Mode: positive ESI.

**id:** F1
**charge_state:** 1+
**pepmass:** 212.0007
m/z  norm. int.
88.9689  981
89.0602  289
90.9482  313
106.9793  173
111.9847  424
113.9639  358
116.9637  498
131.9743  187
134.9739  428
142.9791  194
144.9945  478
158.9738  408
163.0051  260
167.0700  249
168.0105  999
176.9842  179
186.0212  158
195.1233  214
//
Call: Probably not a sample metabolite as such: iron adduct ion, FeC7H10NO3+. Estimated probability 0.93. Eluted at 33 s.

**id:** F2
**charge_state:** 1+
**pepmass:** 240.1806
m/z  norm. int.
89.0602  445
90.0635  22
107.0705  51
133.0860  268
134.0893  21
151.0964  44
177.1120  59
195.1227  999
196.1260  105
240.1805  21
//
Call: Likely 3,6,9,12-Tetraoxatetradecan-1-ol, CCOCCOCCOCCOCCO (C10H22O5, [M+NH4]+). Class: Organooxygen compounds. Estimated probability 0.73. Eluted at 33 s.
Peak formulas, by exact mass: 89.0602: C4H9O2+; 107.0705: C4H11O3+ (*OCCOCCO); 151.0964: C6H15O4+ (*OCCOCCOCCO); 177.1120: C8H17O4+ loss of C2H9NO; 195.1227: C8H19O5+ loss of C2H7N; 240.1805: C10H26NO5+ (precursor)
Possible structures for C10H22O5 [M+NH4]+ (probability): 3,6,9,12-Tetraoxatetradecan-1-ol, CCOCCOCCOCCOCCO, p=0.73; something else, p=0.27

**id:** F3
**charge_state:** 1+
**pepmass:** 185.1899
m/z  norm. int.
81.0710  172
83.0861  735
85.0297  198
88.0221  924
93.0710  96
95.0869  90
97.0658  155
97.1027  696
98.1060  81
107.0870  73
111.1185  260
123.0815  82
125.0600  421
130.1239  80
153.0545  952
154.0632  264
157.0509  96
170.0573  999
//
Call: C12H25O+; most likely C12H24O as [M+H]+. No structure assigned. Much of the strong signal is not assigned to this ion. Eluted at 18 s.

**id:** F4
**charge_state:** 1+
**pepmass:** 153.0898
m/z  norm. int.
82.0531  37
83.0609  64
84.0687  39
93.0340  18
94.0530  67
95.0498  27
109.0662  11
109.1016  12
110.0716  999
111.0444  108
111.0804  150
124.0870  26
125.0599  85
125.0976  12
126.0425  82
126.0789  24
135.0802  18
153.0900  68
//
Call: C9H13O2+; most likely C9H12O2 as [M+H]+. No structure assigned. Eluted at 19 s.

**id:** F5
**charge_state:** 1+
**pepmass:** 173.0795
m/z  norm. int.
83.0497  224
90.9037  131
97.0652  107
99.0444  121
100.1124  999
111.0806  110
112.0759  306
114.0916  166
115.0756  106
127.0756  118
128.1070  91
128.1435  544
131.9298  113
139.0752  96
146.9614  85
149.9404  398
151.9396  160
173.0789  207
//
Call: Low-mass fragments fit 127.0756 C7H11O2+, 115.0756 C6H11O2+, 112.0759 C6H10NO+, 111.0806 C7H11O+, 99.0444 C5H7O2+, 97.0652 C6H9O+, 83.0497 C5H7O+. Eluted at 32 s.

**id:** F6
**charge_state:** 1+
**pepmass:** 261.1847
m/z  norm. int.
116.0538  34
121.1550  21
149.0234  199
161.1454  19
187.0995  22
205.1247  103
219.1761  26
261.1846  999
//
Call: Best ion formula, uncertain: C17H25O2+. This spectrum alone may not be enough to confirm it. Eluted at 30 s.

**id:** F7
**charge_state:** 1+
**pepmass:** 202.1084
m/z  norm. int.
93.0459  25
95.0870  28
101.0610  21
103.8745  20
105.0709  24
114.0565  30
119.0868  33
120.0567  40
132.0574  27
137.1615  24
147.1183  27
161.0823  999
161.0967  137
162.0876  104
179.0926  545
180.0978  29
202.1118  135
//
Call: Ion formula C10H12N5+; adduct and structure open. A better scan would help confirm this. Estimated probability 0.97. Eluted at 17 s.
Peak formulas, by exact mass: 161.0823: C8H9N4+ loss of C2H3N

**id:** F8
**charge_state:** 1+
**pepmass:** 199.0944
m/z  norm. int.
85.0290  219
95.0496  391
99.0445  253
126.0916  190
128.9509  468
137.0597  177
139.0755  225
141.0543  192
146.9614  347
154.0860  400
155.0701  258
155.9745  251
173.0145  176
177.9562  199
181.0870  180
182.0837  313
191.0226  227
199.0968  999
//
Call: Ion formula C10H15O4+; adduct and structure open. Estimated probability 0.90. Eluted at 32 s.
Peak formulas, by exact mass: 85.0290: C4H5O2+; 95.0496: C6H7O+; 99.0445: C5H7O2+; 137.0597: C8H9O2+ loss of C2H6O2; 139.0755: C8H11O2+ loss of C2H4O2; 141.0543: C7H9O3+ loss of C3H6O; 155.0701: C8H11O3+ loss of C2H4O; 181.0870: C10H13O3+ loss of H2O; 199.0968: C10H15O4+ (precursor)

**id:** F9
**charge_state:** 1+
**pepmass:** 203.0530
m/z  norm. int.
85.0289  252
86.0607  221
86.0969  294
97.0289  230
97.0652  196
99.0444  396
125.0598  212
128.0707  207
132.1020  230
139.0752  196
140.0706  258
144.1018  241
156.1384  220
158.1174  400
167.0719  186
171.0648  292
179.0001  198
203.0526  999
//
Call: Unknown. Eluted at 34 s.

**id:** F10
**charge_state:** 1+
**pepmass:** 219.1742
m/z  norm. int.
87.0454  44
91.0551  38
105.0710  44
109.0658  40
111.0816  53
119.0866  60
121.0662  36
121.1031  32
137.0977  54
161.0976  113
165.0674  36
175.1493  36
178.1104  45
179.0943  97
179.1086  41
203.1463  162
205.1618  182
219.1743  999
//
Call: Best ion formula, uncertain: C15H23O+. Eluted at 16 s.

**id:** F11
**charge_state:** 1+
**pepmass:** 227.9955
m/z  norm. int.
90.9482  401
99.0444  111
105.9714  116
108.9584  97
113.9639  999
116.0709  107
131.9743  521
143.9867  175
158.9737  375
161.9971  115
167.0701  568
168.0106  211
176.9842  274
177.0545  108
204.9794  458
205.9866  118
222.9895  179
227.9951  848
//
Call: Probably not a sample metabolite as such: iron adduct ion, FeC7H10NO4+. Estimated probability 0.77. Eluted at 33 s.

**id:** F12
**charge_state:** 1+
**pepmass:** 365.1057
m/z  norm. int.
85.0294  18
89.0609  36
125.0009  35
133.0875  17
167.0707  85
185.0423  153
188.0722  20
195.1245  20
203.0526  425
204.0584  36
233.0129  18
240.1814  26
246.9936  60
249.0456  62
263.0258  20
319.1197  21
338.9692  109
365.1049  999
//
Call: C12H22NaO11+; most likely C12H22O11 as [M+Na]+. No structure assigned. Estimated probability 0.72. Eluted at 34 s.
Peak formulas, by exact mass: 85.0294: C4H5O2+; 167.0707: C9H11O3+; 185.0423: C6H10NaO5+; 203.0526: C6H12NaO6+; 249.0456: C5H13O11+; 365.1049: C12H22NaO11+ (precursor)

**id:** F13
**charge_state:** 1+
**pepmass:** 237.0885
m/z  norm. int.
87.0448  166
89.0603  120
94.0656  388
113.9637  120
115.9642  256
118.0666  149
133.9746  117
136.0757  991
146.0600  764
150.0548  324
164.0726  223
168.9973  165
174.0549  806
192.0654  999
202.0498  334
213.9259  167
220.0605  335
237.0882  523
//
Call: Probably not a sample metabolite as such: calcium adduct ion, CaC7H19NO5+. Estimated probability 0.56. Eluted at 35 s.

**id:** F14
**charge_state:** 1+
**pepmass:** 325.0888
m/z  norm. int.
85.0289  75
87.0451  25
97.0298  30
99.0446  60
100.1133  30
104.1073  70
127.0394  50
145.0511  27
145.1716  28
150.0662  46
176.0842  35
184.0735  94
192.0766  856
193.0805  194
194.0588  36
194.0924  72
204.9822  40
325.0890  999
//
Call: Best ion formula, uncertain: C13H18NaO8+. Estimated probability 0.85. Eluted at 33 s.
Peak formulas, by exact mass: 85.0289: C4H5O2+; 99.0446: C5H7O2+; 127.0394: C6H7O3+; 184.0735: C9H12O4+•; 325.0890: C13H18NaO8+ (precursor)

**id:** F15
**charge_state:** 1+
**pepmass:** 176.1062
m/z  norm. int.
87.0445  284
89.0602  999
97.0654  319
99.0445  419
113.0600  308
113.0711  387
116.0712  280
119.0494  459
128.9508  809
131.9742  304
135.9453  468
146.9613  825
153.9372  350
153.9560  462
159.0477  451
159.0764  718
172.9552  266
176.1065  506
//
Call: Best ion formula, uncertain: C11H14NO+. A better scan would help confirm this. Much of the strong signal is not assigned to this ion. Eluted at 31 s.

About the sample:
Organism: Homo sapiens
Instrument: Q Exactive
Preparation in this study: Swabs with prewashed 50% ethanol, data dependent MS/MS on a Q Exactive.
Material: skin or object surface swab
Extract: 50% ethanol swab
Title: MS Group 4 Person 4.1 through 4.4
MassIVE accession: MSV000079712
